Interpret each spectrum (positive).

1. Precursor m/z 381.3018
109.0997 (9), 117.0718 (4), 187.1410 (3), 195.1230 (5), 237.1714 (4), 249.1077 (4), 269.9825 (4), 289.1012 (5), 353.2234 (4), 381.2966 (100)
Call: Ion formula C21H42NaO4+; adduct and structure open. This ion alone may not settle the call. It comes off at 11.5 min.

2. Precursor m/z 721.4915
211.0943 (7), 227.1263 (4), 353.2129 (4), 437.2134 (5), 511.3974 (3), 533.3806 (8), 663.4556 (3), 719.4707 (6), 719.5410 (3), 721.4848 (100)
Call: Tentative composition C39H70NaO10+. This ion alone may not settle the call. It comes off at 11.6 min.
Assigned peaks: 721.4848 C39H70NaO10+ (precursor); 437.2134 C21H34NaO8+; 211.0943 C9H16NaO4+

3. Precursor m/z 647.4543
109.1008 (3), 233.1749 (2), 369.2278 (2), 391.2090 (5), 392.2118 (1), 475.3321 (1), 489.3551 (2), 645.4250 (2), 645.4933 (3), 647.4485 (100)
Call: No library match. No formula scored well. Fragments with one fitting formula: 109.1008 C8H13+. It comes off at 11.6 min.

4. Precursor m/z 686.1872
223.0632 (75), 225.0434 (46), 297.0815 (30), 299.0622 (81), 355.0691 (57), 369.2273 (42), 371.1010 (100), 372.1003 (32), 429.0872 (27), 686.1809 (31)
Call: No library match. No formula scored well. It comes off at 11.6 min.

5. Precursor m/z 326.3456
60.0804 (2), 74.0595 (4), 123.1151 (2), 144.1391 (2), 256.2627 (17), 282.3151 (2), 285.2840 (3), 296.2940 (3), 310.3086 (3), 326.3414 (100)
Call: [M+H]+ of C21H43NO; probably amylamine-C16:0, CCCCCCCCCCCCCCCC(=O)NCCCCC or a near isomer. It comes off at 11.6 min.
Chance of each structure for C21H43NO [M+H]+: amylamine-C16:0, CCCCCCCCCCCCCCCC(=O)NCCCCC, p=0.06; N-(3-methylbutyl)hexadecanamide, CCCCCCCCCCCCCCCC(=O)NCCC(C)C, p=0.05; other, p=0.89
Assigned peaks: 326.3414 C21H44NO+ (precursor); 310.3086 C20H40NO+; 296.2940 C19H38NO+; 282.3151 C19H40N+; 256.2627 C16H34NO+; 144.1391 C8H18NO+; 74.0595 C3H8NO+; 60.0804 C3H10N+

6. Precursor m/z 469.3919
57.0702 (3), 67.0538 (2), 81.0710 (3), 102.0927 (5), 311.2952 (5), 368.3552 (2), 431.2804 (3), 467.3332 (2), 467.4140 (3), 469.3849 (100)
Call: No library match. No formula scored well. Fragments with one fitting formula: 67.0538 C5H7+, 57.0702 C4H9+. It comes off at 11.7 min.

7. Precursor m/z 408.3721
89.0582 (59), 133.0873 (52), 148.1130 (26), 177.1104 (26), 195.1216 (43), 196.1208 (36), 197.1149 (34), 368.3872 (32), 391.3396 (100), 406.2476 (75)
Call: Tentative composition C22H50NO5+. This scan alone may not settle the call. It comes off at 11.7 min.

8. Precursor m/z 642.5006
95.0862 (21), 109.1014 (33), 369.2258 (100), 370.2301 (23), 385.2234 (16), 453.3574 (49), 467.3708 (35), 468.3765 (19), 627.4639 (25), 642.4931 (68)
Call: Tentative composition C36H68NO8+. It comes off at 11.7 min.
Assigned peaks: 642.4931 C36H68NO8+ (precursor); 467.3708 C28H51O5+; 453.3574 C27H49O5+; 385.2234 C20H33O7+; 369.2258 C20H33O6+; 109.1014 C8H13+; 95.0862 C7H11+

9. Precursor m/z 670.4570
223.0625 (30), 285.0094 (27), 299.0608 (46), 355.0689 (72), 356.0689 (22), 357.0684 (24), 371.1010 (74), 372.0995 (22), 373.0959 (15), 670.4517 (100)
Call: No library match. No formula scored well. It comes off at 11.7 min.

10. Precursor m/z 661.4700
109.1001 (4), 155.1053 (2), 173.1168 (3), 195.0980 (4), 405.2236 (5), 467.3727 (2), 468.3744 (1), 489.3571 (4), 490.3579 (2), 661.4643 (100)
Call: Tentative composition C37H66NaO8+. It comes off at 11.7 min.
Assigned peaks: 661.4643 C37H66NaO8+ (precursor); 405.2236 C21H34NaO6+; 195.0980 C9H16NaO3+; 173.1168 C9H17O3+; 155.1053 C9H15O2+; 109.1001 C8H13+

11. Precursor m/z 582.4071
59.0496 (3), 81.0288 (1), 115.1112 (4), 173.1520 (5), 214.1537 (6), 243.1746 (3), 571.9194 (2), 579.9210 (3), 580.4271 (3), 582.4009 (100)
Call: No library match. No formula scored well. Fragments with one fitting formula: 59.0496 C3H7O+. It comes off at 11.7 min.

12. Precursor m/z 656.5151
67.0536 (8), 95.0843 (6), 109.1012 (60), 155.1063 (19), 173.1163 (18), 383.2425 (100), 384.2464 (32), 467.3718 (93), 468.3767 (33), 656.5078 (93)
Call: Tentative composition C37H70NO8+. It comes off at 11.8 min.
Assigned peaks: 656.5078 C37H70NO8+ (precursor); 467.3718 C28H51O5+; 383.2425 C21H35O6+; 173.1163 C9H17O3+; 155.1063 C9H15O2+; 109.1012 C8H13+; 95.0843 C7H11+; 67.0536 C5H7+

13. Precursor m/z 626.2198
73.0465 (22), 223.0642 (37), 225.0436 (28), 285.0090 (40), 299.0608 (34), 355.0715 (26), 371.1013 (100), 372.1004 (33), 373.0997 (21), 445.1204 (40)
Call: Likely siloxane background ion. This scan alone may not settle the call. It comes off at 11.8 min.

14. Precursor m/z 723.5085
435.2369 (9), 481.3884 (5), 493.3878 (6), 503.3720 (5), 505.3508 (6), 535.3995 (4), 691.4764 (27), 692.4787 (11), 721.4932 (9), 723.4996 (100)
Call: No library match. No formula scored well. Mass differences fit CH4O to 691.4764. It comes off at 11.8 min.

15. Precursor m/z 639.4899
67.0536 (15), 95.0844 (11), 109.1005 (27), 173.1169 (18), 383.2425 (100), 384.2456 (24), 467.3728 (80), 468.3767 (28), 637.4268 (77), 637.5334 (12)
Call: Tentative composition C37H67O8+. It comes off at 11.8 min.
Assigned peaks: 467.3728 C28H51O5+; 383.2425 C21H35O6+; 173.1169 C9H17O3+; 109.1005 C8H13+; 95.0844 C7H11+; 67.0536 C5H7+

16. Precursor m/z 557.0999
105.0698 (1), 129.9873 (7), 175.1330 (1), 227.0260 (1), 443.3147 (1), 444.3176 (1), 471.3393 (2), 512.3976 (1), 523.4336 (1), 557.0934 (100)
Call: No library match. No formula scored well. Fragments with one fitting formula: 105.0698 C8H9+. It comes off at 11.9 min.

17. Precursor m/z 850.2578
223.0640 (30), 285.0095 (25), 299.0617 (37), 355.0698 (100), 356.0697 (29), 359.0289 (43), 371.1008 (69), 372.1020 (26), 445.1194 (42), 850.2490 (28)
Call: Likely siloxane background ion. It comes off at 11.9 min.

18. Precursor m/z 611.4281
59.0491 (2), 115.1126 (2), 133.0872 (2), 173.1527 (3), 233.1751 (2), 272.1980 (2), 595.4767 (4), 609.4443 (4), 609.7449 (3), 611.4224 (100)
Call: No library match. No formula scored well. Fragments with one fitting formula: 115.1126 C7H15O+, 59.0491 C3H7O+. It comes off at 11.9 min.

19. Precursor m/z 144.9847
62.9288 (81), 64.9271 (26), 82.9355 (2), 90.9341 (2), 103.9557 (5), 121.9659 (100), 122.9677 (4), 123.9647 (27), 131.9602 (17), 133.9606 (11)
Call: Likely inorganic or metal-containing ion. It comes off at 12.0 min.

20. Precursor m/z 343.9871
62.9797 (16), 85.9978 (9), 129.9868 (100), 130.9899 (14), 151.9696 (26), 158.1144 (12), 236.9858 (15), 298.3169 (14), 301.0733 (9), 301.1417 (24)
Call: Likely inorganic or metal-containing ion. This scan alone may not settle the call. It comes off at 12.0 min.

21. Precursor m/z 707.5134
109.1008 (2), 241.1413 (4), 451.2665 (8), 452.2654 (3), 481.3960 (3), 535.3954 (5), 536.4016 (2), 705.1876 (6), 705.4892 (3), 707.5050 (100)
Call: Likely formula C39H72O9 ([M+Na]+, ion C39H72NaO9+). Likely class: Glycerolipids. This scan alone may not settle the call. It comes off at 12.1 min.
Assigned peaks: 707.5050 C39H72NaO9+ (precursor); 451.2665 C23H40NaO7+; 109.1008 C8H13+

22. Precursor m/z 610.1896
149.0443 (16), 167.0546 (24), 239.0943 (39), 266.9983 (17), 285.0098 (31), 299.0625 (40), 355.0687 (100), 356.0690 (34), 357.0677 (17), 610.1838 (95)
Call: Likely siloxane background ion. It comes off at 12.2 min.

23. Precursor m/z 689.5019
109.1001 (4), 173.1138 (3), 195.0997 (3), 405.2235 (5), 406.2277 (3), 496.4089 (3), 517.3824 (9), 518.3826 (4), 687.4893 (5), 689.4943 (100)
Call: Tentative composition C39H70NaO8+. It comes off at 12.2 min.
Assigned peaks: 689.4943 C39H70NaO8+ (precursor); 517.3824 C30H54NaO5+; 405.2235 C21H34NaO6+; 195.0997 C9H16NaO3+; 109.1001 C8H13+

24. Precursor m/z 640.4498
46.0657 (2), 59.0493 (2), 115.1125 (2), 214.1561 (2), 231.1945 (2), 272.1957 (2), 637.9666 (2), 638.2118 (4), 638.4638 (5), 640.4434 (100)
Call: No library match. No formula scored well. Fragments with one fitting formula: 115.1125 C7H15O+, 59.0493 C3H7O+, 46.0657 C2H8N+. It comes off at 12.2 min.

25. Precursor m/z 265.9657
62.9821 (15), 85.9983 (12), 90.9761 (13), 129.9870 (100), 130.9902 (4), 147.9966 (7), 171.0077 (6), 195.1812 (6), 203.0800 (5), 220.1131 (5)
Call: Likely inorganic or metal-containing ion. It comes off at 12.2 min.

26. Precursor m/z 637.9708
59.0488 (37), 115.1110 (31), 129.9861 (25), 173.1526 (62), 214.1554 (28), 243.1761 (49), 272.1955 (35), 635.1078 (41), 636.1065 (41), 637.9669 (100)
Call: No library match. No formula scored well. Fragments with one fitting formula: 59.0488 C3H7O+. It comes off at 12.3 min.

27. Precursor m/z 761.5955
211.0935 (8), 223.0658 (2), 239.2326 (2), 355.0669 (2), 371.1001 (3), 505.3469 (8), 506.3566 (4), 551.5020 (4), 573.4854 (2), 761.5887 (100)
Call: Tentative composition C44H82NaO8+. It comes off at 12.3 min.
Assigned peaks: 761.5887 C44H82NaO8+ (precursor); 505.3469 C28H50NaO6+; 211.0935 C9H16NaO4+

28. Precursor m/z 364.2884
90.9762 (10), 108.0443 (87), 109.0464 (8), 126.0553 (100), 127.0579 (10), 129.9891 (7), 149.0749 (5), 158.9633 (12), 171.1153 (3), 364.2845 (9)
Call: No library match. Formula candidates: C22H38NO3+ (49% of fragment height). The first would be C22H37NO3 as [M+H]+. Assuming C22H38NO3+: peaks explained: 126.0553 C6H8NO2+, 108.0443 C6H6NO+. It comes off at 12.3 min.

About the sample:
Mass spectrometer: Xevo G2 Q-Tof
This injection: run type: medium control
Dataset: Stachybotrys at
